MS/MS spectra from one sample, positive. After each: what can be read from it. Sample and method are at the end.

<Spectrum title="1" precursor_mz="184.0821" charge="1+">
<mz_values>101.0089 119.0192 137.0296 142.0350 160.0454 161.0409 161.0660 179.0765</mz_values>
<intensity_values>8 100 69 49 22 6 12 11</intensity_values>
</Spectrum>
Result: Reads as magnesium adduct ion (MgC7H14NO3+). (p = 0.67). Retention 194 s.

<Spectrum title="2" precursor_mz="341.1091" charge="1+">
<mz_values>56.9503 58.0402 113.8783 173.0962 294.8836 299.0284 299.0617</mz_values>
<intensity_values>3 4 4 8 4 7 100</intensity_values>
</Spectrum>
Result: Reads as siloxane background ion. (p = 0.95). Retention 194 s.

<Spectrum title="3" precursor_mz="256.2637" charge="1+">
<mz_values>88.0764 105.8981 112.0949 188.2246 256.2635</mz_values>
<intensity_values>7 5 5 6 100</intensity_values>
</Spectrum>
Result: Composition C16H34NO+; not identified further. Retention 194 s.

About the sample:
Sample origin: Homo sapiens
Instrument: Thermo Scientific Q Exactive Orbitrap
This injection: treatment: intracerebroventricular transplantation of allogeneic neural stem cells; method: lipidomics positive mode; material: cerebrospinal fluid; clinical group: secondary progressive multiple sclerosis; time: run-in end (before transplantation); time group: REND
Dataset: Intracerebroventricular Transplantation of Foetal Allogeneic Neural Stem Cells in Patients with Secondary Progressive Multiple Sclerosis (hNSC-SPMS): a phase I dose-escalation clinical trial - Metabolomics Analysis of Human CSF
